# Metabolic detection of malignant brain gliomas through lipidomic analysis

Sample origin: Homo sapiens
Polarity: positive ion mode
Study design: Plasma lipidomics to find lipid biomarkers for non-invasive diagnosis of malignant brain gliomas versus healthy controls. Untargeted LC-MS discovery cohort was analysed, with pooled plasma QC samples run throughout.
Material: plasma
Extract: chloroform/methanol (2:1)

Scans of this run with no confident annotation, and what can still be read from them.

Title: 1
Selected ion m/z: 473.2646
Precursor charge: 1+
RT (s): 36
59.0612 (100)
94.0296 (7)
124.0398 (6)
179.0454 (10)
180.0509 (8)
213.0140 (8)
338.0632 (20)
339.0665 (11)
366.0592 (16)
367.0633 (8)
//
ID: Fragments with one fitting formula: 94.0296 C5H4NO+, 59.0612 C2H7N2+.

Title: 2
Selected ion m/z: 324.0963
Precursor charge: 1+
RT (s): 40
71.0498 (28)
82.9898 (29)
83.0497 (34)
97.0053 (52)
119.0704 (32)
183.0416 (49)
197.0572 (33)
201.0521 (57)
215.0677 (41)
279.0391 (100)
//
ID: Losses from the precursor: C2H7N to 279.0391. Fragments with one fitting formula: 119.0704 C5H11O3+, 71.0498 C4H7O+.

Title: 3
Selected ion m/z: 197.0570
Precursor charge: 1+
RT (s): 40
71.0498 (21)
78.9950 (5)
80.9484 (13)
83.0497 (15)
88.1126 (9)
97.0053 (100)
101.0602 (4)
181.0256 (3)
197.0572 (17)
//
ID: Tentative composition C6H14O5P+.
Peaks:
- 197.0572 C6H14O5P+ (precursor)
- 97.0053 CH6O3P+ (loss of C5H8O2)
- 83.0497 C5H7O+ (loss of CH7O4P)
- 71.0498 C4H7O+ (loss of C2H7O4P)

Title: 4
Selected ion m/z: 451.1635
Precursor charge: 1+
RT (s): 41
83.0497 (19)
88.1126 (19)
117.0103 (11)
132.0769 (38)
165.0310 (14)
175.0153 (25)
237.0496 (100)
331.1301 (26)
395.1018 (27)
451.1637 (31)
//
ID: Tentative composition C23H24ClN6O2+.
Peaks:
- 451.1637 C23H24ClN6O2+ (precursor)
- 395.1018 C19H16ClN6O2+ (loss of C4H8)
- 331.1301 C18H15N6O+ (loss of C5H9ClO)
- 175.0153 C5H6ClN3O2+•
- 132.0769 C4H10N3O2+
- 117.0103 C5H6ClO+
- 88.1126 C5H14N+
- 83.0497 C5H7O+

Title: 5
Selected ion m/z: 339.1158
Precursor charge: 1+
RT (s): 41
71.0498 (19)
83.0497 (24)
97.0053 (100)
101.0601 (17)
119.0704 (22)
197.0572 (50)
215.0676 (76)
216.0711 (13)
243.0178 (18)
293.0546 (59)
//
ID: Fragments with one fitting formula: 119.0704 C5H11O3+, 71.0498 C4H7O+.

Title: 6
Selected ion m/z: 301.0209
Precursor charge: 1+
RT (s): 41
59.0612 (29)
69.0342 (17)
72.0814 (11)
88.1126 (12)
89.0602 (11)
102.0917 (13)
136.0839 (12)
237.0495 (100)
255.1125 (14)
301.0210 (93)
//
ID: Fragments with one fitting formula: 89.0602 C4H9O2+, 88.1126 C5H14N+, 72.0814 C4H10N+, 69.0342 C4H5O+, 59.0612 C2H7N2+.

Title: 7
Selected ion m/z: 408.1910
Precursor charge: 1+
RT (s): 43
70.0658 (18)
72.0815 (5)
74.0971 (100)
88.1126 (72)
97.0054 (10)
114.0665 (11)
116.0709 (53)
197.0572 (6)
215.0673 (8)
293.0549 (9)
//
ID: Fragments with one fitting formula: 116.0709 C5H10NO2+, 88.1126 C5H14N+, 74.0971 C4H12N+, 72.0815 C4H10N+, 70.0658 C4H8N+. Commonly read as 70.0658 (proline immonium), though other structures fit.

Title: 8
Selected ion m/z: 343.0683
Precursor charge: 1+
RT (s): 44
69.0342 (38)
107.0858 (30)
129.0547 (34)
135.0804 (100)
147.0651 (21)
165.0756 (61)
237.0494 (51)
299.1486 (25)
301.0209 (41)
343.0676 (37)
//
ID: Fragments with one fitting formula: 107.0858 C8H11+, 69.0342 C4H5O+.

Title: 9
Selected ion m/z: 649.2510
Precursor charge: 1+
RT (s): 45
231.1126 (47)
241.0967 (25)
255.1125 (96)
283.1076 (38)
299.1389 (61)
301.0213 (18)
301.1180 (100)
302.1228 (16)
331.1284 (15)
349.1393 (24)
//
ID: C33H37N4O10+; most likely C33H36N4O10 as [M+H]+. No structure assigned.
Peaks:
- 349.1393 C17H21N2O6+
- 331.1284 C17H19N2O5+
- 301.1180 C16H17N2O4+
- 299.1389 C17H19N2O3+
- 283.1076 C16H15N2O3+
- 255.1125 C15H15N2O2+
- 241.0967 C14H13N2O2+
- 231.1126 C13H15N2O2+

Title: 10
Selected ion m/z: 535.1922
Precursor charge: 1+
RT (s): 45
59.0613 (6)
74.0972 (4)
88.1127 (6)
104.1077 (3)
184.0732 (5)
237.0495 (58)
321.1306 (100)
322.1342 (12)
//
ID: Fragments with one fitting formula: 88.1127 C5H14N+, 59.0613 C2H7N2+. Candidate ion formulas, none certain: C25H31N2O11+ 0.17.

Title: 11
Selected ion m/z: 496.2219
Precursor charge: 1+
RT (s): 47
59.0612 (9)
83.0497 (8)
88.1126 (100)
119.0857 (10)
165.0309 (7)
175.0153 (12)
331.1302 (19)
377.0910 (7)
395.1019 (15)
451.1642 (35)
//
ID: Losses from the precursor: C2H7N to 451.1642. Fragments with one fitting formula: 119.0857 C9H11+, 88.1126 C5H14N+, 59.0612 C2H7N2+.

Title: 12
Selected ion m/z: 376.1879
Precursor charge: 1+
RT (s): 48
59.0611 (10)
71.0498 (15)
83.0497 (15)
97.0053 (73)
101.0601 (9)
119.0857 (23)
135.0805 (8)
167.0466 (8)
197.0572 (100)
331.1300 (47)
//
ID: Losses from the precursor: C2H7N to 331.1300. Fragments with one fitting formula: 119.0857 C9H11+, 71.0498 C4H7O+, 59.0611 C2H7N2+.

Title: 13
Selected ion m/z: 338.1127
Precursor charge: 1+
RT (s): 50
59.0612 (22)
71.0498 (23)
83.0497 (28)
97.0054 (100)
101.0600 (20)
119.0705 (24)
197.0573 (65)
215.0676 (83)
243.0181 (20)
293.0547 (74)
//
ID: Losses from the precursor: C2H7N to 293.0547. Fragments with one fitting formula: 119.0705 C5H11O3+, 83.0497 C5H7O+, 71.0498 C4H7O+, 59.0612 C2H7N2+.

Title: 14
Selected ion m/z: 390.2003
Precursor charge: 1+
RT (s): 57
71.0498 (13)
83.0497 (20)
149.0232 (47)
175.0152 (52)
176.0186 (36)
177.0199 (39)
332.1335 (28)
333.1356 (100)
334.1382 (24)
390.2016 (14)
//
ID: Fragments with one fitting formula: 71.0498 C4H7O+.

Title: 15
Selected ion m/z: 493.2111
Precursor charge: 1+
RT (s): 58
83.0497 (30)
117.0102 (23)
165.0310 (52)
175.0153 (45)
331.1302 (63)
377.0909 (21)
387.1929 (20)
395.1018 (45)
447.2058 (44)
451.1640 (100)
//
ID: Losses from the precursor: C3H6 to 451.1640, CH2O2 to 447.2058.

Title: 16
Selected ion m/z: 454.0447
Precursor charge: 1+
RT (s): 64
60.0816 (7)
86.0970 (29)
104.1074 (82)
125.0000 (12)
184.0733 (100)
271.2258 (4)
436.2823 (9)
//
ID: Fragments with one fitting formula: 104.1074 C5H14NO+, 86.0970 C5H12N+, 60.0816 C3H10N+. Commonly read as 104.1074 (choline), though other structures fit.

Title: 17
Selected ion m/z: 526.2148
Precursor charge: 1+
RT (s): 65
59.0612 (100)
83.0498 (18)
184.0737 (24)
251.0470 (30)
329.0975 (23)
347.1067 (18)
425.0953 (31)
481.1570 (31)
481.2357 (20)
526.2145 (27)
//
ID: Losses from the precursor: C2H7N to 481.1570. Fragments with one fitting formula: 83.0498 C5H7O+, 59.0612 C2H7N2+.

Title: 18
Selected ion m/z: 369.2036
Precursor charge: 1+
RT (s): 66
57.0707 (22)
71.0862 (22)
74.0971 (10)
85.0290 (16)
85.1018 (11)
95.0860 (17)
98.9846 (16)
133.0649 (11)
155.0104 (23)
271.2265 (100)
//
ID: Tentatively the lipid LPA 13:0 (C16H33O7P, [M+H]+).
Peaks:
- 271.2265 C16H31O3+ (loss of H3PO4)
- 155.0104 C3H8O5P+
- 133.0649 C9H9O+
- 98.9846 H4O4P+
- 95.0860 C7H11+
- 85.1018 C6H13+
- 85.0290 C4H5O2+
- 71.0862 C5H11+
- 57.0707 C4H9+

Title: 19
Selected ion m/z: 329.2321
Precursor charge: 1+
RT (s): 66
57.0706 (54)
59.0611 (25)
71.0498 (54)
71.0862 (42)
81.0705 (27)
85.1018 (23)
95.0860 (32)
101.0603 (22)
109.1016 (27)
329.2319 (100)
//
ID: Tentative composition C18H33O5+. This spectrum alone may not be enough to confirm it.
Peaks:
- 329.2319 C18H33O5+ (precursor)
- 109.1016 C8H13+
- 101.0603 C5H9O2+
- 95.0860 C7H11+
- 85.1018 C6H13+
- 81.0705 C6H9+
- 71.0862 C5H11+
- 71.0498 C4H7O+
- 57.0706 C4H9+

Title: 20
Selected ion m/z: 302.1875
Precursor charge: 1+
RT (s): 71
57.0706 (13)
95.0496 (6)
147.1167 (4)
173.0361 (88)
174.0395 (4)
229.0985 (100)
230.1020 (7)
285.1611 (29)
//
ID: C15H29NO3P+; most likely C15H25O3P as [M+NH4]+. No structure assigned. Class: Benzene and substituted derivatives.
Peaks:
- 285.1611 C15H26O3P+ (loss of NH3)
- 229.0985 C11H18O3P+ (loss of C4H11N)
- 173.0361 C7H10O3P+ (loss of C8H19N)
- 57.0706 C4H9+
Possible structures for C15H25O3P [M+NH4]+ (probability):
- (2,4-ditert-butylphenoxy)-methylphosphinic acid, CC(C)(C)c1ccc(OP(C)(=O)O)c(C(C)(C)C)c1, p=0.28
- CC(C)(C)c1cc(OP(C)(=O)O)cc(C(C)(C)C)c1 (in silico), p=0.03
- something else, p=0.69

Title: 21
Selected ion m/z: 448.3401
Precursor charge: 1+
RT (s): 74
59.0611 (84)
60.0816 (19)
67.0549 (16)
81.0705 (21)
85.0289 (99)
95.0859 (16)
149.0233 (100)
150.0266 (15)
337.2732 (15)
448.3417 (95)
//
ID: Tentative composition C27H46NO4+.
Peaks:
- 448.3417 C27H46NO4+ (precursor)
- 337.2732 C21H37O3+ (loss of C6H9NO)
- 149.0233 C8H5O3+
- 95.0859 C7H11+
- 85.0289 C4H5O2+
- 81.0705 C6H9+
- 67.0549 C5H7+
- 60.0816 C3H10N+

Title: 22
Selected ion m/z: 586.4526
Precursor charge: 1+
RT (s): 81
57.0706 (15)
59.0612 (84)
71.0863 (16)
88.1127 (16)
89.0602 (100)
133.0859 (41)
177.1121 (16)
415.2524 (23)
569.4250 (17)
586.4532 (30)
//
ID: C29H64NO10+; most likely C29H60O10 as [M+NH4]+. No structure assigned.
Peaks:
- 586.4532 C29H64NO10+ (precursor)
- 569.4250 C29H61O10+ (loss of NH3)
- 415.2524 C18H39O10+ (loss of C11H25N)
- 177.1121 C8H17O4+
- 133.0859 C6H13O3+
- 89.0602 C4H9O2+
- 71.0863 C5H11+
- 57.0706 C4H9+
Possible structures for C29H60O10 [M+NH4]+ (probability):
- CCCCCCCCCCCOCCOCCOCCOCCOCCOCCOCCOCCOCCO, p=0.10
- something else, p=0.90

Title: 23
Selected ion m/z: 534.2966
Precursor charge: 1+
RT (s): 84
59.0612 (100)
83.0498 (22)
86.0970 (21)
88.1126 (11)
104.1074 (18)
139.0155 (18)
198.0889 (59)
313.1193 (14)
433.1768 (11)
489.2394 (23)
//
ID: Ion formula C24H50KNO7P+; adduct and structure open. Class: Glycerophospholipids. A better scan would help confirm this.
Peaks:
- 489.2394 C22H43KO7P+ (loss of C2H7N)
- 433.1768 C18H35KO7P+ (loss of C6H15N)
- 104.1074 C5H14NO+
- 88.1126 C5H14N+
- 86.0970 C5H12N+
- 83.0498 C5H7O+

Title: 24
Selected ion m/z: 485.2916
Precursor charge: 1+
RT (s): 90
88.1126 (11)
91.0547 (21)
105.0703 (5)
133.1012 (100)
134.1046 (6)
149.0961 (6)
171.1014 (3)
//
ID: Likely CCCc1ccc(C2OC(C(O)CO)C3OC(c4ccc(CCC)cc4)OC(CCC)C3O2)cc1 (C29H40O6, [M+H]+). Class: Benzene and substituted derivatives.
Peaks:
- 149.0961 C10H13O+
- 133.1012 C10H13+
- 105.0703 C8H9+
- 91.0547 C7H7+ benzyl/tropylium
Possible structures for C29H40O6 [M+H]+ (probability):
- CCCc1ccc(C2OC(C(O)CO)C3OC(c4ccc(CCC)cc4)OC(CCC)C3O2)cc1, p=0.74
- something else, p=0.26

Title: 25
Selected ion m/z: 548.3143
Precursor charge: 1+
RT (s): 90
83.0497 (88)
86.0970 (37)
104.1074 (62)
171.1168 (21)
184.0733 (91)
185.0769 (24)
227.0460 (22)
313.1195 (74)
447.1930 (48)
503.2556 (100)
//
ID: Fragments with one fitting formula: 171.1168 C13H15+, 104.1074 C5H14NO+, 86.0970 C5H12N+, 83.0497 C5H7O+. Commonly read as 104.1074 (choline), though other structures fit.

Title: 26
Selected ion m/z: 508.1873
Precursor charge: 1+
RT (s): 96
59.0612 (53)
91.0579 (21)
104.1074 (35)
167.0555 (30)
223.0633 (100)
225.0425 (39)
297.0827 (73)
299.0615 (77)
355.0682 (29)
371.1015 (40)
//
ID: Reads as siloxane background ion.

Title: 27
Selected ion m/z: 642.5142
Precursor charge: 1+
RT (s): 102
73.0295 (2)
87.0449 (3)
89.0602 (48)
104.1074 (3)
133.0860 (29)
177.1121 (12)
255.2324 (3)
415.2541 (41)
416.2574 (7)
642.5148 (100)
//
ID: C33H72NO10+; most likely C33H68O10 as [M+NH4]+. No structure assigned.
Peaks:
- 642.5148 C33H72NO10+ (precursor)
- 415.2541 C18H39O10+
- 255.2324 C16H31O2+
- 177.1121 C8H17O4+
- 133.0860 C6H13O3+
- 89.0602 C4H9O2+
- 87.0449 C4H7O2+
- 73.0295 C3H5O2+
Possible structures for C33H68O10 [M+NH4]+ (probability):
- CCCCCCCCCCCCCCCOCCOCCOCCOCCOCCOCCOCCOCCOCCO, p=0.46
- CCCCCCCCCCCCCC(C)OCCOCCOCCOCCOCCOCCOCCOCCOCCO (in silico), p=0.03
- something else, p=0.51

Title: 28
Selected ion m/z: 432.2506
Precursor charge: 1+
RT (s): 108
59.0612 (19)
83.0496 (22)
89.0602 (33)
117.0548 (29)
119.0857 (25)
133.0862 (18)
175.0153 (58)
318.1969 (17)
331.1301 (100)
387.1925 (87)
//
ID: Losses from the precursor: C2H7N to 387.1925. Fragments with one fitting formula: 119.0857 C9H11+, 117.0548 C5H9O3+, 89.0602 C4H9O2+, 59.0612 C2H7N2+. Commonly read as 89.0602 (polyethylene glycol unit), though other structures fit.

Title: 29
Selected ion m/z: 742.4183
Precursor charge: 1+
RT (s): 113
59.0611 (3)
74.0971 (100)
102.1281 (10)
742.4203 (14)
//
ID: Fragments with one fitting formula: 102.1281 C6H16N+, 74.0971 C4H12N+.

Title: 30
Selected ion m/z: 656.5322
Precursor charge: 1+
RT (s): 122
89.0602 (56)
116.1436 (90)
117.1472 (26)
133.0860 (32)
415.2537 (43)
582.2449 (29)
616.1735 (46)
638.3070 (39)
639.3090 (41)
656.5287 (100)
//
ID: Tentative composition C34H74NO10+. A better scan would help confirm this.

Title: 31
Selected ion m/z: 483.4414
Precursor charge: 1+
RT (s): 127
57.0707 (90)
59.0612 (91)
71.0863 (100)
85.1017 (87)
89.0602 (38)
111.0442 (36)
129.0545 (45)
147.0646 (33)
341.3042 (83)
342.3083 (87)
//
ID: C30H59O4+; most likely C30H58O4 as [M+H]+. No structure assigned. Class: Fatty Acyls.
Peaks:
- 341.3042 C21H41O3+ (loss of C9H18O)
- 147.0646 C6H11O4+
- 129.0545 C6H9O3+
- 111.0442 C6H7O2+
- 85.1017 C6H13+
- 71.0863 C5H11+
- 57.0707 C4H9+
Possible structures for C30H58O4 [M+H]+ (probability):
- bis(10-methylundecyl) hexanedioate, CC(C)CCCCCCCCCOC(=O)CCCCC(=O)OCCCCCCCCCC(C)C, p=0.09
- didodecyl hexanedioate, CCCCCCCCCCCCOC(=O)CCCCC(=O)OCCCCCCCCCCCC, p=0.08
- bis(2-ethyldecyl) hexanedioate, CCCCCCCCC(CC)COC(=O)CCCCC(=O)OCC(CC)CCCCCCCC, p=0.04
- bis(2-butyloctyl) hexanedioate, CCCCCCC(CCCC)COC(=O)CCCCC(=O)OCC(CCCC)CCCCCC, p=0.03
- something else, p=0.76

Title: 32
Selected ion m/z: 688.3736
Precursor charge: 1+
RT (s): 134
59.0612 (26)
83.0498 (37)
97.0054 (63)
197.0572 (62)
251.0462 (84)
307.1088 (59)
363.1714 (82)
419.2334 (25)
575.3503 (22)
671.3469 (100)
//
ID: Losses from the precursor: NH3 to 671.3469. Fragments with one fitting formula: 83.0498 C5H7O+, 59.0612 C2H7N2+.

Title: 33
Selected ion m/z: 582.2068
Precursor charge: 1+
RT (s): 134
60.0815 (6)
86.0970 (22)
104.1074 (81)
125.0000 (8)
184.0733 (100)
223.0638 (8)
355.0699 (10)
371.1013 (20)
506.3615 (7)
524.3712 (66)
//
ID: Fragments with one fitting formula: 104.1074 C5H14NO+, 86.0970 C5H12N+, 60.0815 C3H10N+. Commonly read as 104.1074 (choline), though other structures fit.

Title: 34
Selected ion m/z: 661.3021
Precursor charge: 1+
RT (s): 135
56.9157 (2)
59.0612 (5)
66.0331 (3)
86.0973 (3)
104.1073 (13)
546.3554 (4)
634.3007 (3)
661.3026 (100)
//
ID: Fragments with one fitting formula: 104.1073 C5H14NO+, 86.0973 C5H12N+, 59.0612 C2H7N2+. Commonly read as 104.1073 (choline), 86.0973 (leucine or isoleucine immonium), though other structures fit.
